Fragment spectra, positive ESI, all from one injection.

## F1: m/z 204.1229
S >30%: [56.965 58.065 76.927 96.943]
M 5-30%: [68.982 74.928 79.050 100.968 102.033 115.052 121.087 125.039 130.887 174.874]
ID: Ion formula probably C9H18NO4+. Much of the strong signal is not assigned to this ion. Elutes at 56 s.

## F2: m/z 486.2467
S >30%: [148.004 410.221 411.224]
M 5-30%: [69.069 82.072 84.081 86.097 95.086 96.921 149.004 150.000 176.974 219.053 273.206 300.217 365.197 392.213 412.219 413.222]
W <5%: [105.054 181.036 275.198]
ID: Ion formula probably C22H41NNaO7S+. This ion alone may not settle the call. Elutes at 56 s.
Annotated peaks: 69.069 = C5H9+; 84.081 = C5H10N+; 86.097 = C5H12N+; 95.086 = C7H11+; 105.054 = C4H9O3+; 150.000 = C7H4NOS+; 273.206 = C15H29O4+; 275.198 = C16H28NaO2+; 300.217 = C16H30NO4+; 410.221 = C18H36NO7S+ loss of C4H5Na

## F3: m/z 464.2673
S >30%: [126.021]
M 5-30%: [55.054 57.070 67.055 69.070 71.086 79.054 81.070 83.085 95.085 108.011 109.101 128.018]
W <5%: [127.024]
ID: Ion formula probably C22H42NO7S+. Class: Fatty Acyls. Elutes at 56 s.
Annotated peaks: 55.054 = C4H7+; 57.070 = C4H9+; 67.055 = C5H7+; 69.070 = C5H9+; 71.086 = C5H11+; 79.054 = C6H7+; 81.070 = C6H9+; 83.085 = C6H11+; 95.085 = C7H11+; 108.011 = C2H6NO2S+; 109.101 = C8H13+; 126.021 = C2H8NO3S+; 128.018 = CH6NO6+

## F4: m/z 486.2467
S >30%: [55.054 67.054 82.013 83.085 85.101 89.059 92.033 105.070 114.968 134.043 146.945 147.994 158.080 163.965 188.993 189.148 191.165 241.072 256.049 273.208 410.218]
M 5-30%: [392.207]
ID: Ion formula probably C22H41NNaO7S+. This ion alone may not settle the call. Elutes at 57 s.
Annotated peaks: 55.054 = C4H7+; 67.054 = C5H7+; 83.085 = C6H11+; 85.101 = C6H13+; 89.059 = C4H9O2+; 105.070 = C8H9+; 163.965 = C3H2NO5S+; 189.148 = C10H21O3+; 256.049 = C7H14NO7S+; 392.207 = C16H35NNaO6S+ loss of C6H6O

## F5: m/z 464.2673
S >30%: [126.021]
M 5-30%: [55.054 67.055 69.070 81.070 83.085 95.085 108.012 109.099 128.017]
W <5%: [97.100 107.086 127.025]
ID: Ion formula probably C22H42NO7S+. Class: Fatty Acyls. Elutes at 57 s.
Annotated peaks: 55.054 = C4H7+; 69.070 = C5H9+; 81.070 = C6H9+; 83.085 = C6H11+; 95.085 = C7H11+; 107.086 = C8H11+; 108.012 = C2H6NO2S+; 126.021 = C2H8NO3S+; 128.017 = C5H6NOS+

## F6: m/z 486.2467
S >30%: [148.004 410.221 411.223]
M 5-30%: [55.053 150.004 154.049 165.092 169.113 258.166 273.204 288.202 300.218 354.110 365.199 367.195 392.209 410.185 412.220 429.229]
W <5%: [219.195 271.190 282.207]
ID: Ion formula probably C22H41NNaO7S+. This ion alone may not settle the call. Elutes at 58 s.
Annotated peaks: 55.053 = C4H7+; 154.049 = C7H8NO3+; 219.195 = C12H27O3+; 258.166 = C11H25NNaO4+; 271.190 = C15H27O4+; 282.207 = C16H28NO3+; 300.218 = C16H30NO4+; 365.199 = C17H33O6S+; 367.195 = C20H31O4S+; 410.221 = C18H36NO7S+ loss of C4H5Na

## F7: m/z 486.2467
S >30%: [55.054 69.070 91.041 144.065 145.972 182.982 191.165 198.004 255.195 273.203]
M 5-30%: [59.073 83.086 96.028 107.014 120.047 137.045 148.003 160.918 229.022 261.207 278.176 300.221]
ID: Ion formula probably C22H41NNaO7S+. This ion alone may not settle the call. Elutes at 58 s.
Annotated peaks: 55.054 = C4H7+; 69.070 = C5H9+; 91.041 = C6H5N+•; 120.047 = C4H10NOS+; 137.045 = C4H9O5+; 144.065 = C6H10NO3+; 145.972 = C3NO6+; 255.195 = C15H27O3+; 261.207 = C14H29O4+

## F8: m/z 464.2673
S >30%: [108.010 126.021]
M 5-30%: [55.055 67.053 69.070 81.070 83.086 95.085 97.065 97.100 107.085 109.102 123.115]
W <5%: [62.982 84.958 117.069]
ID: Likely formula C22H41NO7S ([M+H]+, ion C22H42NO7S+). Class: Fatty Acyls. Elutes at 58 s.
Annotated peaks: 55.055 = C4H7+; 67.053 = C5H7+; 69.070 = C5H9+; 81.070 = C6H9+; 83.086 = C6H11+; 95.085 = C7H11+; 97.065 = C6H9O+; 97.100 = C7H13+; 107.085 = C8H11+; 109.102 = C8H13+; 126.021 = C2H8NO3S+

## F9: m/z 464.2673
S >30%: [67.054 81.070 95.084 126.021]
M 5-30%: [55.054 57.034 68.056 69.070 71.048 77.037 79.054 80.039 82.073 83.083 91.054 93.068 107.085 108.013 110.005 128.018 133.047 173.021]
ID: Ion formula probably C22H42NO7S+. Elutes at 58 s.
Annotated peaks: 55.054 = C4H7+; 67.054 = C5H7+; 69.070 = C5H9+; 71.048 = C4H7O+; 79.054 = C6H7+; 81.070 = C6H9+; 91.054 = C7H7+; 107.085 = C8H11+; 110.005 = C5H4NS+; 126.021 = C2H8NO3S+; 128.018 = CH6NO6+

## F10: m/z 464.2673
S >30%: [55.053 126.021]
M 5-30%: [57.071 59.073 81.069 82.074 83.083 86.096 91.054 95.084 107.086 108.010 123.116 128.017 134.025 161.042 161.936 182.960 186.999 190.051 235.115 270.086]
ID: Ion formula probably C22H42NO7S+. Elutes at 61 s.

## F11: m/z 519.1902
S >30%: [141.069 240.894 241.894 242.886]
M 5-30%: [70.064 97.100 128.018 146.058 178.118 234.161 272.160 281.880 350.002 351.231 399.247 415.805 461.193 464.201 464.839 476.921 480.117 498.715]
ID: By mass alone: 141.069 C11H9+, 70.064 C4H8N+. Often a marker: 70.064 (proline immonium); isomers are possible. Elutes at 61 s.

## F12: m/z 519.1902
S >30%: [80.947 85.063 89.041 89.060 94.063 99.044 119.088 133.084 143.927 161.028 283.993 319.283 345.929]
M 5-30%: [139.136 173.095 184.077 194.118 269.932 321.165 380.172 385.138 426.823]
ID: By mass alone: 99.044 C5H7O2+, 89.060 C4H9O2+. Often a marker: 89.060 (polyethylene glycol unit); isomers are possible. Elutes at 61 s.

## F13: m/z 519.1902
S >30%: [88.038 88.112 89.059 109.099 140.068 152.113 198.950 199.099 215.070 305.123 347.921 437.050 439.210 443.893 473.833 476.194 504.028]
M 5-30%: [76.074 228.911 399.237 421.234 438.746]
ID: By mass alone: 89.059 C4H9O2+, 88.112 C5H14N+, 88.038 C3H6NO2+. Often a marker: 89.059 (polyethylene glycol unit); isomers are possible. Elutes at 62 s.

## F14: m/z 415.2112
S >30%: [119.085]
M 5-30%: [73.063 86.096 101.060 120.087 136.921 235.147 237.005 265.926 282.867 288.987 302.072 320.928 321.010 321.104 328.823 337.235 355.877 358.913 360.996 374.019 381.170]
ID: Ion formula probably C24H31O6+. Elutes at 62 s.
Possible structures (probability): Schizandrin, COc1cc2c(c(OC)c1OC)-c1c(cc(OC)c(OC)c1OC)CC(C)(O)C(C)C2 as [M+H-H2O]+ 0.24; Dimethyldibenzylidene sorbitol, Cc1ccc(C2OC3COC(c4ccc(C)c(C)c4)OC3C(C(O)CO)O2)cc1C as [M+H]+ 0.04; not listed 0.72
Annotated peaks: 101.060 = C5H9O2+; 119.085 = C9H11+; 235.147 = C18H19+; 381.170 = C23H25O5+ loss of CH6O

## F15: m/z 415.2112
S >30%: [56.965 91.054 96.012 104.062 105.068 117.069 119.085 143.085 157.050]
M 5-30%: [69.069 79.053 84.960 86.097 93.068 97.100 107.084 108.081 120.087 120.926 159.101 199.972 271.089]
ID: By mass alone: 143.085 C11H11+, 119.085 C9H11+, 108.081 C7H10N+, 91.054 C7H7+, 86.097 C5H12N+. Often a marker: 91.054 (benzyl or tropylium), 86.097 (leucine or isoleucine immonium); isomers are possible. Elutes at 62 s.

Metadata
Sample origin: Tunicata
Instrument: 6545 Q-TOF LC/MS
Preparation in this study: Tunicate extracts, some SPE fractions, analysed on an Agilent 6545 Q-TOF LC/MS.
Method: Agilent 6545 Q-TOF LC/MS
Material: tunicate
Project: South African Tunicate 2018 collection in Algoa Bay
